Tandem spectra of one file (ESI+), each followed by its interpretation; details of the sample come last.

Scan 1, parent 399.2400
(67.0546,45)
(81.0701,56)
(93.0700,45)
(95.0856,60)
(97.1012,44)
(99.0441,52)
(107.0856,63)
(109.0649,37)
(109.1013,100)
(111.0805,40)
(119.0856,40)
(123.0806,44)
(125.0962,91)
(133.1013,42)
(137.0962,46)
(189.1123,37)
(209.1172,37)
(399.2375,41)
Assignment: Tentative composition C21H35O7+. Retention 3.2 min.
Peak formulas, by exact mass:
  399.2375 C21H35O7+ (precursor)
  209.1172 C12H17O3+
  189.1123 C9H17O4+
  137.0962 C9H13O+
  133.1013 C10H13+
  125.0962 C8H13O+
  119.0856 C9H11+
  111.0805 C7H11O+
  109.1013 C8H13+
  109.0649 C7H9O+
  107.0856 C8H11+
  99.0441 C5H7O2+
  97.1012 C7H13+
  95.0856 C7H11+
  93.0700 C7H9+
  81.0701 C6H9+
  67.0546 C5H7+

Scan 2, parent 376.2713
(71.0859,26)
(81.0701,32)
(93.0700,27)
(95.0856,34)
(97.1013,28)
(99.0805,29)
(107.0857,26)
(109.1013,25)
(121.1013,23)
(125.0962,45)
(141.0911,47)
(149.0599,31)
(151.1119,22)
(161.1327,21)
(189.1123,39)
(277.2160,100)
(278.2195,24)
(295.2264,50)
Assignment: Likely formula C19H34O6 ([M+NH4]+, ion C19H38NO6+). Retention 3.3 min.
Peak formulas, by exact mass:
  295.2264 C18H31O3+
  277.2160 C18H29O2+
  189.1123 C9H17O4+
  161.1327 C12H17+
  151.1119 C10H15O+
  149.0599 C9H9O2+
  141.0911 C8H13O2+
  125.0962 C8H13O+
  109.1013 C8H13+
  107.0857 C8H11+
  99.0805 C6H11O+
  97.1013 C7H13+
  95.0856 C7H11+
  93.0700 C7H9+
  81.0701 C6H9+
  71.0859 C5H11+

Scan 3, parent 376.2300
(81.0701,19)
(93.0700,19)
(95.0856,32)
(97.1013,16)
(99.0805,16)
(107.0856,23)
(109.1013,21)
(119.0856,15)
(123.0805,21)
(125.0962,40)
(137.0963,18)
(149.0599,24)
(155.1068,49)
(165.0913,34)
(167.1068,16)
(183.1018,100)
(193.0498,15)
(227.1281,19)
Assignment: Ranked ion formulas (unconfirmed): C16H35NNaO7+ 0.73; C18H34NO7+ 0.26. If right, neutral C16H35NO7, [M+Na]+. Assuming C16H35NNaO7+: main product ions: 183.1018 C10H15O3+, 167.1068 C10H15O2+, 165.0913 C10H13O2+, 155.1068 C9H15O2+, 149.0599 C9H9O2+, 137.0963 C9H13O+, 125.0962 C8H13O+, 119.0856 C9H11+, 109.1013 C8H13+, 107.0856 C8H11+, 99.0805 C6H11O+, 97.1013 C7H13+, 95.0856 C7H11+, 93.0700 C7H9+, 81.0701 C6H9+. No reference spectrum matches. Retention 3.3 min.

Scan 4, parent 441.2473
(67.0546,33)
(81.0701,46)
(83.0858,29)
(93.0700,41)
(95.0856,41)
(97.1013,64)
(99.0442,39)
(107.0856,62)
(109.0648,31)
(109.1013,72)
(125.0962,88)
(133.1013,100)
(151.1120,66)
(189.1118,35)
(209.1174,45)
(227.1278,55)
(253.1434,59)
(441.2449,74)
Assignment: Tentative composition C23H37O8+. Retention 3.3 min.
Peak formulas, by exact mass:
  441.2449 C23H37O8+ (precursor)
  253.1434 C14H21O4+
  227.1278 C12H19O4+
  209.1174 C12H17O3+
  189.1118 C9H17O4+
  151.1120 C10H15O+
  133.1013 C10H13+
  125.0962 C8H13O+
  109.1013 C8H13+
  109.0648 C7H9O+
  107.0856 C8H11+
  99.0442 C5H7O2+
  97.1013 C7H13+
  95.0856 C7H11+
  93.0700 C7H9+
  83.0858 C6H11+
  81.0701 C6H9+
  67.0546 C5H7+

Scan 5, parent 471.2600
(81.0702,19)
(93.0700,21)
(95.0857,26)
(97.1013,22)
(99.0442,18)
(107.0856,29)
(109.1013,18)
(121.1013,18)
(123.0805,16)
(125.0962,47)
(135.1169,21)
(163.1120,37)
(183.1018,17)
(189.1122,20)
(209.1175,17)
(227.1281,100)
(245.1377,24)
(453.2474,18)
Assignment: Likely formula C24H38O9 ([M+H]+, ion C24H39O9+). Retention 3.4 min.
Peak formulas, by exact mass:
  453.2474 C24H37O8+
  245.1377 C12H21O5+
  227.1281 C12H19O4+
  209.1175 C12H17O3+
  189.1122 C9H17O4+
  183.1018 C10H15O3+
  163.1120 C11H15O+
  135.1169 C10H15+
  125.0962 C8H13O+
  109.1013 C8H13+
  107.0856 C8H11+
  99.0442 C5H7O2+
  97.1013 C7H13+
  95.0857 C7H11+
  93.0700 C7H9+
  81.0702 C6H9+

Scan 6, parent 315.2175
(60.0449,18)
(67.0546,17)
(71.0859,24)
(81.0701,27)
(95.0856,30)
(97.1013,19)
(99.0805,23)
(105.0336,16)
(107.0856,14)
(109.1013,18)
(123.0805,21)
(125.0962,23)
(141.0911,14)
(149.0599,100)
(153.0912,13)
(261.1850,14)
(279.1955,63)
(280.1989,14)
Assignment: Likely formula C17H30O5 ([M+H]+, ion C17H31O5+). Retention 3.4 min.
Peak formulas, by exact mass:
  279.1955 C17H27O3+
  261.1850 C17H25O2+
  153.0912 C9H13O2+
  149.0599 C9H9O2+
  141.0911 C8H13O2+
  125.0962 C8H13O+
  109.1013 C8H13+
  107.0856 C8H11+
  105.0336 C7H5O+
  99.0805 C6H11O+
  97.1013 C7H13+
  95.0856 C7H11+
  81.0701 C6H9+
  71.0859 C5H11+
  67.0546 C5H7+

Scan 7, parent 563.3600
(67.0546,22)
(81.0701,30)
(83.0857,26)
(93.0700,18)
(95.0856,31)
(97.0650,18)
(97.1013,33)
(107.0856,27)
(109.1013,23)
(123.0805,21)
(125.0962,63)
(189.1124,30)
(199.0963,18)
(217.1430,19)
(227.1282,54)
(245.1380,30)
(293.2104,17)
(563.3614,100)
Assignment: Small ions: 109.1013 C8H13+, 107.0856 C8H11+, 97.1013 C7H13+, 95.0856 C7H11+, 93.0700 C7H9+, 83.0857 C6H11+, 81.0701 C6H9+, 67.0546 C5H7+. Ranked ion formulas (unconfirmed): C32H51O8+ 0.21. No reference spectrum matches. Retention 3.4 min.

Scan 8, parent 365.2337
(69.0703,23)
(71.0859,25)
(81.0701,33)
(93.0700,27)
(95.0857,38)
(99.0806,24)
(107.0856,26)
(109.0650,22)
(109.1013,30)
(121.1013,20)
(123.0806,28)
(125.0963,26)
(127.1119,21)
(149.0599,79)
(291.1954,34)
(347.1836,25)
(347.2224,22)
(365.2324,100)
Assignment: Likely formula C21H32O5 ([M+H]+, ion C21H33O5+). Retention 3.4 min.
Peak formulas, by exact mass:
  365.2324 C21H33O5+ (precursor)
  347.2224 C21H31O4+
  291.1954 C18H27O3+
  149.0599 C9H9O2+
  127.1119 C8H15O+
  125.0963 C8H13O+
  109.1013 C8H13+
  109.0650 C7H9O+
  107.0856 C8H11+
  99.0806 C6H11O+
  95.0857 C7H11+
  93.0700 C7H9+
  81.0701 C6H9+
  71.0859 C5H11+
  69.0703 C5H9+

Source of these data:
Source: Homo sapiens
Acquired on: Q Exactive
Sample metadata: method: C18 reverse phase, positive ESI, Q Exactive; material: arm skin swab; extract: ethanol-water (9:1); time: day 5
